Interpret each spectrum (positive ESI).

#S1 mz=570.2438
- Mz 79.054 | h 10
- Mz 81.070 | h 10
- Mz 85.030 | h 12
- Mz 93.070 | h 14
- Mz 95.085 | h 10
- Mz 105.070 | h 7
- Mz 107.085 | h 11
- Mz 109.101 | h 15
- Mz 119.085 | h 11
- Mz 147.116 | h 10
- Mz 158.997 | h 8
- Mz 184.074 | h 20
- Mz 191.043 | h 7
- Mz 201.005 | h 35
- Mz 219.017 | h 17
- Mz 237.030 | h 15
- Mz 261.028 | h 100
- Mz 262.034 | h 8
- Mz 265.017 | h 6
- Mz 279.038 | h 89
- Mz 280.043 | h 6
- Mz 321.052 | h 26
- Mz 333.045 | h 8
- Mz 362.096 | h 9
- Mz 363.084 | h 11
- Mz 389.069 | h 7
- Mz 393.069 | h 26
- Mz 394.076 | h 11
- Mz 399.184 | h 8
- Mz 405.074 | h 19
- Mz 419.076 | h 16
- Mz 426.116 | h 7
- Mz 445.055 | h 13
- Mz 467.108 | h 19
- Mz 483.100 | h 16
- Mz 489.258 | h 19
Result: By mass alone: 147.116 C11H15+, 119.085 C9H11+, 109.101 C8H13+, 107.085 C8H11+, 105.070 C8H9+, 95.085 C7H11+, 93.070 C7H9+, 81.070 C6H9+, 79.054 C6H7+. Retention time: 4.9 min.

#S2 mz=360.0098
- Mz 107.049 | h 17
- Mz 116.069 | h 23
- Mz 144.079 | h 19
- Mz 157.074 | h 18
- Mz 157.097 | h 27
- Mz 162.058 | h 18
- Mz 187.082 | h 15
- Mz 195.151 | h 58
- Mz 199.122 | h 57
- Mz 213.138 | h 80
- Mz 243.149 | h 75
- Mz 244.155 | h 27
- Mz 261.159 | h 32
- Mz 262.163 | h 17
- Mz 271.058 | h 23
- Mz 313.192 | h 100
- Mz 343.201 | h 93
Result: By mass alone: 116.069 C5H10NO2+, 107.049 C7H7O+. Retention time: 4.5 min.

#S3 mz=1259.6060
- Mz 97.028 | h 1 | assignment C5H5O2+
- Mz 109.102 | h 1
- Mz 115.040 | h 1 | assignment C5H7O3+
- Mz 127.038 | h 2 | assignment C6H7O3+
- Mz 129.052 | h 1 | assignment C4H10NaO3+
- Mz 133.049 | h 3 | assignment C5H9O4+
- Mz 134.051 | h 1
- Mz 145.049 | h 2 | assignment C6H9O4+
- Mz 163.061 | h 4
- Mz 165.061 | h 1
- Mz 217.189 | h 1
- Mz 259.079 | h 1
- Mz 295.100 | h 1
- Mz 405.348 | h 1
- Mz 406.347 | h 1
- Mz 423.363 | h 3
- Mz 424.368 | h 4
- Mz 425.369 | h 2
- Mz 441.373 | h 3 | assignment C30H49O2+
- Mz 442.380 | h 1 | assignment C30H50O2+•
- Mz 445.136 | h 1
- Mz 507.131 | h 5
- Mz 508.137 | h 1
- Mz 599.402 | h 1
- Mz 600.403 | h 1
- Mz 644.012 | h 1
- Mz 775.453 | h 3 | assignment C41H68NaO12+
- Mz 776.470 | h 1
- Mz 981.487 | h 1
- Mz 1259.606 | h 100 | assignment C59H96NaO27+ (precursor)
Result: Ion C59H96NaO27+, likely [M+Na]+ of C59H96O27; structure open. A better scan would help confirm this. Retention time: 4.7 min.
Chance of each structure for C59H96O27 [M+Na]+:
18% Leonloside D, CC1OC(OC2C(CO)OC(OCC3OC(OC(=O)C45CCC(C)(C)CC4C4=CCC6C7(C)CCC(OC8OCC(OC9OC(CO)C(O)C(O)C9O)C(O)C8O)C(C)(CO)C7CCC6(C)C4(C)CC5)C(O)C(O)C3O)C(O)C2O)C(O)C(O)C1O
10% Macranthoidin A, CC1OC(OC2C(OC3CCC4(C)C(CCC5(C)C4CC=C4C6CC(C)(C)CCC6(C(=O)OC6OC(COC7OC(CO)C(O)C(O)C7O)C(O)C(O)C6O)CCC45C)C3(C)CO)OCC(O)C2O)C(O)C(OC2OC(CO)C(O)C(O)C2O)C1O
6% CC1OC(OC2C(OC3C(OC4CCC5(C)C(CCC6(C)C5CC=C5C7CC(C)(C)CC(OC8OCC(O)C(O)C8OC8OC(CO)C(O)C(O)C8O)C7(C)CCC56C)C4(C)CO)OC(C(=O)O)C(O)C3O)OC(CO)C(O)C2O)C(O)C(O)C1O
5% CC1OC(OC2C(OC3C(OC4CC(C)(CO)C5CCC6(C)C(CC=C7C8CC(C)(C)CC(OC9OCC(O)C(O)C9OC9OC(CO)C(O)C(O)C9O)C8(C)CCC76C)C5(C)C4)OC(C(=O)O)C(O)C3O)OC(CO)C(O)C2O)C(O)C(O)C1O
3% Cauloside G, CC1OC(OC2C(CO)OC(OCC3OC(OC(=O)C45CCC(C)(C)CC4C4=CCC6C7(C)CCC(OC8OCC(O)C(O)C8OC8OC(CO)C(O)C(O)C8O)C(C)(CO)C7CCC6(C)C4(C)CC5)C(O)C(O)C3O)C(O)C2O)C(O)C(O)C1O
58% not listed

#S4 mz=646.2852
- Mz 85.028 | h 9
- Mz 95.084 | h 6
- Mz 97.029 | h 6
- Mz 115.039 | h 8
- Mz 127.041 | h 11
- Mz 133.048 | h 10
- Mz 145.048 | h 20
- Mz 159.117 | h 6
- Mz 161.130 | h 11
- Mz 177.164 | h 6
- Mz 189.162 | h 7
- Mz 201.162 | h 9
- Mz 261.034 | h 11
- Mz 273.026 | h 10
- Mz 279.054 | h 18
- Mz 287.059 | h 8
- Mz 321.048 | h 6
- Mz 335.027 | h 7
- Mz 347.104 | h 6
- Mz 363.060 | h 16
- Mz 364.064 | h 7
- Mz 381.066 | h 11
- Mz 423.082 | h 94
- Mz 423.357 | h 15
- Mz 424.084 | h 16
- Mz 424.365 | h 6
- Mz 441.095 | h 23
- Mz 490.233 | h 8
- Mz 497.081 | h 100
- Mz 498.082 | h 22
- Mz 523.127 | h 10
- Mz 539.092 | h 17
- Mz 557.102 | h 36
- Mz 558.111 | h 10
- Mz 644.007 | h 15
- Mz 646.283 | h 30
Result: By mass alone: 159.117 C12H15+, 115.039 C5H7O3+, 97.029 C5H5O2+, 85.028 C4H5O2+. Retention time: 4.7 min.

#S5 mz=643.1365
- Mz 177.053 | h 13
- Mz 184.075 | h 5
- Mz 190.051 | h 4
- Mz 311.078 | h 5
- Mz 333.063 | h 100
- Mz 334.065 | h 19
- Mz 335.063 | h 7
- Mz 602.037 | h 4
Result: Best ion formula, uncertain: C24H28N8NaO8S2+. Retention time: 4.6 min.

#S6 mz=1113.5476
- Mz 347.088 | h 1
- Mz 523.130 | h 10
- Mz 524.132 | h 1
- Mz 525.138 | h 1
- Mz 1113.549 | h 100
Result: Ion formula C53H86NaO23+; adduct and structure open. Another ion of the same compound would help confirm this. Retention time: 5.1 min.

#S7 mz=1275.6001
- Mz 85.029 | h 1 | assignment C4H5O2+
- Mz 97.028 | h 1 | assignment C5H5O2+
- Mz 115.038 | h 1 | assignment C5H7O3+
- Mz 127.038 | h 1 | assignment C6H7O3+
- Mz 133.049 | h 4 | assignment C5H9O4+
- Mz 141.018 | h 1 | assignment C6H5O4+
- Mz 145.048 | h 3 | assignment C6H9O4+
- Mz 163.059 | h 4 | assignment C6H11O5+
- Mz 259.079 | h 2
- Mz 265.092 | h 1 | assignment C10H17O8+
- Mz 295.099 | h 2
- Mz 405.352 | h 1 | assignment C30H45+
- Mz 423.363 | h 3 | assignment C30H47O+
- Mz 424.364 | h 1
- Mz 441.368 | h 1
- Mz 442.377 | h 1
- Mz 523.128 | h 7
- Mz 524.133 | h 1
- Mz 539.092 | h 1
- Mz 557.099 | h 1
- Mz 775.465 | h 1
- Mz 979.457 | h 1
- Mz 997.468 | h 1
- Mz 998.489 | h 1
- Mz 1275.600 | h 100 | assignment C59H96NaO28+ (precursor)
Result: Ion C59H96NaO28+, likely [M+Na]+ of C59H96O28; structure open. Another ion of the same compound would help confirm this. Retention time: 4.7 min.

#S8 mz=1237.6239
- Mz 85.029 | h 6 | assignment C4H5O2+
- Mz 115.039 | h 6 | assignment C5H7O3+
- Mz 127.038 | h 5 | assignment C6H7O3+
- Mz 129.054 | h 9 | assignment C6H9O3+
- Mz 133.049 | h 17 | assignment C5H9O4+
- Mz 141.017 | h 7 | assignment C6H5O4+
- Mz 145.049 | h 11 | assignment C6H9O4+
- Mz 147.064 | h 16 | assignment C6H11O4+
- Mz 159.029 | h 7 | assignment C6H7O5+
- Mz 163.060 | h 17 | assignment C6H11O5+
- Mz 177.164 | h 5
- Mz 189.161 | h 5
- Mz 201.163 | h 5 | assignment C15H21+
- Mz 203.178 | h 10 | assignment C15H23+
- Mz 217.194 | h 11 | assignment C16H25+
- Mz 241.070 | h 6 | assignment C11H13O6+
- Mz 259.080 | h 6 | assignment C11H15O7+
- Mz 279.106 | h 5 | assignment C11H19O8+
- Mz 295.101 | h 12 | assignment C11H19O9+
- Mz 305.085 | h 5 | assignment C12H17O9+
- Mz 309.117 | h 8 | assignment C12H21O9+
- Mz 321.082 | h 5 | assignment C12H17O10+
- Mz 365.319 | h 4 | assignment C27H41+
- Mz 405.350 | h 20 | assignment C30H45+
- Mz 406.357 | h 7
- Mz 423.362 | h 100 | assignment C30H47O+
- Mz 424.364 | h 32
- Mz 425.373 | h 5 | assignment C30H49O+
- Mz 441.374 | h 26
- Mz 442.377 | h 11
- Mz 581.385 | h 6
- Mz 599.394 | h 16
- Mz 600.401 | h 6
- Mz 617.406 | h 4
Result: [M+H]+ of C59H96O27; a weak lead is CC1OC(OC2C(OC3C(OC4CCC5(C)C(CCC6(C)C5CC=C5C7CC(C)(C)CC(OC8OCC(O)C(O)C8OC8OC(CO)C(O)C(O)C8O)C7(C)CCC56C)C4(C)CO)OC(C(=O)O)C(O)C3O)OC(CO)C(O)C2O)C(O)C(O)C1O or something close to it. Retention time: 4.7 min.
Chance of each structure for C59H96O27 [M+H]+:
7% CC1OC(OC2C(OC3C(C(=O)O)OC(OC4CCC5(C)C(CCC6(C)C5CCC57OCC8(CCC(C)(C)CC85)C(O)CC67C)C4(C)C)C(OC4OC(CO)C(OC5OC(CO)C(O)C5O)C(O)C4O)C3O)OC(CO)C(O)C2O)C(O)C(O)C1O
6% CC1OC(OC2C(OC3C(O)C(C(=O)O)OC(OC4CCC5(C)C(CCC6(C)C5CCC57OCC8(CCC(C)(C)CC85)C(O)CC67C)C4(C)C)C3OC3OC(CO)C(OC4OCC(O)C(O)C4O)C(O)C3O)OC(CO)C(O)C2O)C(O)C(O)C1O
4% CC1OC(OC2C(OC3C(OC4CCC5(C)C(CCC6(C)C5CC=C5C7CC(C)(C)CC(OC8OCC(O)C(O)C8OC8OC(CO)C(O)C(O)C8O)C7(C)CCC56C)C4(C)CO)OC(C(=O)O)C(O)C3O)OC(CO)C(O)C2O)C(O)C(O)C1O
83% not listed

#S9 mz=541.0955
- Mz 271.057 | h 9
- Mz 293.042 | h 100
- Mz 294.046 | h 19
- Mz 455.096 | h 15
- Mz 456.099 | h 6
- Mz 497.106 | h 8 | assignment C23H22NaO11+ loss of CO2
- Mz 541.094 | h 21 | assignment C24H22NaO13+ (precursor)
Result: Likely Malonylgenistin, O=C(O)CC(=O)OCC1OC(Oc2cc(O)c3c(=O)c(-c4ccc(O)cc4)coc3c2)C(O)C(O)C1O or a close isomer (C24H22O13, [M+Na]+). Retention time: 4.5 min.
Chance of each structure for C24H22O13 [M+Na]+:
23% Malonylgenistin, O=C(O)CC(=O)OCC1OC(Oc2cc(O)c3c(=O)c(-c4ccc(O)cc4)coc3c2)C(O)C(O)C1O
16% O=C(O)CC(=O)OCC1OC(Oc2cc(O)c3c(=O)cc(-c4ccc(O)cc4)oc3c2)C(O)C(O)C1O
61% not listed

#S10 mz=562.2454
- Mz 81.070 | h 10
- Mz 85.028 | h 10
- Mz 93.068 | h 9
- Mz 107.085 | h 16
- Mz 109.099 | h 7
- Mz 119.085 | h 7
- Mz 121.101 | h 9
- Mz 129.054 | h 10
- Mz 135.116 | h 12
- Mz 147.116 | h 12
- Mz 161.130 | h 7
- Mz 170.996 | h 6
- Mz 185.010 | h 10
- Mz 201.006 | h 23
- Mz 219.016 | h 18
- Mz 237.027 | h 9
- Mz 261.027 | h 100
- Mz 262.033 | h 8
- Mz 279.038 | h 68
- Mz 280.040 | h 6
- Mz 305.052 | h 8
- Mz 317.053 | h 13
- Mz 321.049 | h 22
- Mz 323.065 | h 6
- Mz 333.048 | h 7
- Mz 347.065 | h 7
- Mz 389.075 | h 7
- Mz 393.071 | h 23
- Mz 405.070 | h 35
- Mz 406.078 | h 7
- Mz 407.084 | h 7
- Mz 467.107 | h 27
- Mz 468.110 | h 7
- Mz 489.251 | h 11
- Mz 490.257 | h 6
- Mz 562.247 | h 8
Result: By mass alone: 147.116 C11H15+, 135.116 C10H15+, 121.101 C9H13+, 119.085 C9H11+, 107.085 C8H11+, 85.028 C4H5O2+, 81.070 C6H9+. Retention time: 5.1 min.

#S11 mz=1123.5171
- Mz 145.049 | h 3 | assignment C6H9O4+
- Mz 163.058 | h 2
- Mz 309.111 | h 1 | assignment C19H17O4+
- Mz 321.063 | h 1 | assignment C8H17O13+
- Mz 333.049 | h 1
- Mz 363.091 | h 6
- Mz 423.368 | h 1
- Mz 523.131 | h 3
- Mz 570.244 | h 5
- Mz 570.743 | h 4
- Mz 571.243 | h 2
- Mz 779.393 | h 1 | assignment C33H63O20+
- Mz 781.405 | h 2 | assignment C33H65O20+
- Mz 782.399 | h 2 | assignment C38H63NaO15+•
- Mz 783.417 | h 10
- Mz 784.417 | h 5
- Mz 785.419 | h 1
- Mz 879.424 | h 1
- Mz 1120.524 | h 1
- Mz 1123.515 | h 100 | assignment C50H84NaO26+ (precursor)
Result: [M+Na]+ of C50H84O26; a weak lead is C=CC(C)(CCC=C(C)CCC=C(C)CCC=C(C)COC1OC(COC2OC(C)C(O)C(O)C2O)C(O)C(O)C1OC1OC(CO)C(O)C(O)C1O)OC1OC(CO)C(OC2OC(CO)C(O)C(O)C2O)C(O)C1O or something close to it. Class: Prenol lipids. Another ion of the same compound would help confirm this. Retention time: 4.9 min.

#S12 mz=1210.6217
- Mz 84.081 | h 9 | assignment C5H10N+
- Mz 121.102 | h 5 | assignment C9H13+
- Mz 129.055 | h 6
- Mz 144.102 | h 8 | assignment C7H14NO2+
- Mz 207.056 | h 5
- Mz 306.161 | h 6
- Mz 450.201 | h 15
- Mz 451.213 | h 5 | assignment C20H35O11+
- Mz 452.216 | h 5
- Mz 466.191 | h 15 | assignment C19H32NO12+
- Mz 468.208 | h 100 | assignment C19H34NO12+
- Mz 469.208 | h 28
- Mz 470.212 | h 7
- Mz 614.276 | h 6
- Mz 854.575 | h 5
- Mz 1210.623 | h 87 | assignment C57H96NO26+ (precursor)
Result: Best ion formula, uncertain: C57H96NO26+. Retention time: 4.9 min.

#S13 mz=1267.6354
- Mz 85.029 | h 8 | assignment C4H5O2+
- Mz 127.039 | h 8 | assignment C6H7O3+
- Mz 129.054 | h 9 | assignment C6H9O3+
- Mz 141.017 | h 8 | assignment C6H5O4+
- Mz 145.049 | h 27 | assignment C6H9O4+
- Mz 147.064 | h 18 | assignment C6H11O4+
- Mz 159.029 | h 5 | assignment C6H7O5+
- Mz 163.059 | h 48 | assignment C6H11O5+
- Mz 177.164 | h 7 | assignment C13H21+
- Mz 189.163 | h 4 | assignment C14H21+
- Mz 201.165 | h 5
- Mz 203.179 | h 10 | assignment C15H23+
- Mz 205.157 | h 4 | assignment C14H21O+
- Mz 217.195 | h 12 | assignment C16H25+
- Mz 219.173 | h 5 | assignment C15H23O+
- Mz 255.085 | h 4 | assignment C12H15O6+
- Mz 273.096 | h 7 | assignment C12H17O7+
- Mz 305.087 | h 7 | assignment C12H17O9+
- Mz 309.118 | h 15 | assignment C12H21O9+
- Mz 321.081 | h 7 | assignment C12H17O10+
- Mz 325.112 | h 18 | assignment C12H21O10+
- Mz 339.093 | h 6 | assignment C12H19O11+
- Mz 365.320 | h 6 | assignment C27H41+
- Mz 405.350 | h 21 | assignment C30H45+
- Mz 406.357 | h 7
- Mz 423.362 | h 100 | assignment C30H47O+
- Mz 424.366 | h 29
- Mz 425.367 | h 5
- Mz 441.373 | h 38 | assignment C30H49O2+
- Mz 442.374 | h 13
- Mz 581.386 | h 6
- Mz 599.396 | h 16
- Mz 600.394 | h 9
- Mz 617.407 | h 5
Result: [M+H]+ of C60H98O28; a weak lead is CC1OC(OC2C(OC3C(OC4CCC5(C)C(CCC6(C)C5CC=C5C7CC(C)(C)CC(OC8OC(CO)C(O)C(O)C8OC8OC(CO)C(O)C(O)C8O)C7(C)CCC56C)C4(C)CO)OC(C(=O)O)C(O)C3O)OC(CO)C(O)C2O)C(O)C(O)C1O or something close to it. Class: Prenol lipids. Retention time: 4.6 min.

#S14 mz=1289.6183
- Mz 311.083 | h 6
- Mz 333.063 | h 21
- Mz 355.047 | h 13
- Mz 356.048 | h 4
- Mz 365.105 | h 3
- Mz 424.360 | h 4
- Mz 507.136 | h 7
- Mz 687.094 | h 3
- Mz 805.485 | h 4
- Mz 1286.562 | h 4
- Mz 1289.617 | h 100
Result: Ion formula C60H98NaO28+; adduct and structure open. Another ion of the same compound would help confirm this. Retention time: 4.6 min.

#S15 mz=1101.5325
- Mz 85.028 | h 18 | assignment C4H5O2+
- Mz 109.100 | h 6 | assignment C8H13+
- Mz 111.045 | h 5 | assignment C6H7O2+
- Mz 127.039 | h 10 | assignment C6H7O3+
- Mz 129.054 | h 45 | assignment C6H9O3+
- Mz 135.115 | h 7
- Mz 145.050 | h 25 | assignment C6H9O4+
- Mz 147.065 | h 100 | assignment C6H11O4+
- Mz 147.115 | h 6 | assignment C11H15+
- Mz 148.069 | h 7
- Mz 149.131 | h 6 | assignment C11H17+
- Mz 159.115 | h 6
- Mz 163.059 | h 45 | assignment C6H11O5+
- Mz 163.147 | h 10 | assignment C12H19+
- Mz 164.064 | h 6
- Mz 175.147 | h 8 | assignment C13H19+
- Mz 177.164 | h 7 | assignment C13H21+
- Mz 189.165 | h 7
- Mz 201.163 | h 7 | assignment C15H21+
- Mz 215.180 | h 11 | assignment C16H23+
- Mz 237.074 | h 5 | assignment C12H13O5+
- Mz 255.086 | h 17 | assignment C12H15O6+
- Mz 271.241 | h 50 | assignment C20H31+
- Mz 272.245 | h 14
- Mz 273.097 | h 32 | assignment C12H17O7+
- Mz 274.102 | h 5
- Mz 289.250 | h 6 | assignment C20H33O+
- Mz 291.108 | h 6 | assignment C12H19O8+
- Mz 309.117 | h 97 | assignment C12H21O9+
- Mz 310.122 | h 16
- Mz 325.113 | h 23 | assignment C12H21O10+
- Mz 326.114 | h 5
- Mz 417.301 | h 11 | assignment C26H41O4+
- Mz 421.347 | h 8 | assignment C30H45O+
- Mz 439.357 | h 16 | assignment C30H47O2+
- Mz 471.174 | h 7 | assignment C36H23O+
Result: [M+H]+ of C50H84O26; a weak lead is C=CC(C)(CCC=C(C)CCC=C(C)CCC=C(C)COC1OC(COC2OC(C)C(O)C(O)C2O)C(O)C(O)C1OC1OC(CO)C(O)C(O)C1O)OC1OC(CO)C(OC2OC(CO)C(O)C(O)C2O)C(O)C1O or something close to it. Class: Prenol lipids. Retention time: 4.9 min.
Chance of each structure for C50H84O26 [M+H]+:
20% C=CC(C)(CCC=C(C)CCC=C(C)CCC=C(C)COC1OC(COC2OC(C)C(O)C(O)C2O)C(O)C(O)C1OC1OC(CO)C(O)C(O)C1O)OC1OC(CO)C(O)C(O)C1OC1OC(CO)C(O)C(O)C1O
17% Capsianoside III, C=CC(C)(CCC=C(C)CCC=C(C)CCC=C(C)COC1OC(CO)C(O)C(O)C1OC1OC(COC2OC(C)C(O)C(O)C2O)C(O)C(O)C1O)OC1OC(CO)C(O)C(O)C1OC1OC(CO)C(O)C(O)C1O
5% C=CC(C)(CCC=C(C)CCC=C(C)CCC=C(C)COC1OC(COC2OC(C)C(O)C(O)C2O)C(O)C(O)C1OC1OC(CO)C(O)C(O)C1O)OC1OC(CO)C(OC2OC(CO)C(O)C(O)C2O)C(O)C1O
4% C=CC(C)(CCC=C(C)CCC=C(C)C(O)CC=C(C)COC1OC(COC2OC(C)C(O)C(O)C2O)C(OC2OC(C)C(O)C(O)C2O)C(O)C1O)OC1OC(CO)C(O)C(O)C1OC1OC(CO)C(O)C(O)C1O
54% not listed

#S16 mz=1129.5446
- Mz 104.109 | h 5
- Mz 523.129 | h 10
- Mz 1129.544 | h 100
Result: Ion formula C53H86NaO24+; adduct and structure open. Another ion of the same compound would help confirm this. Retention time: 4.7 min.

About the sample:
Source given for the study: food metagenome
Instrument: maXis
Preparation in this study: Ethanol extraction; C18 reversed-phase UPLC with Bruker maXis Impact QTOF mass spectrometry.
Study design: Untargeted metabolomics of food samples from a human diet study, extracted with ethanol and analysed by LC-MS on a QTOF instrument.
Extract: ethanol
Method: C18 RP-UPLC, Bruker maXis Impact QTOF
Material: food
Project: ONR - Human Diet - QTOF
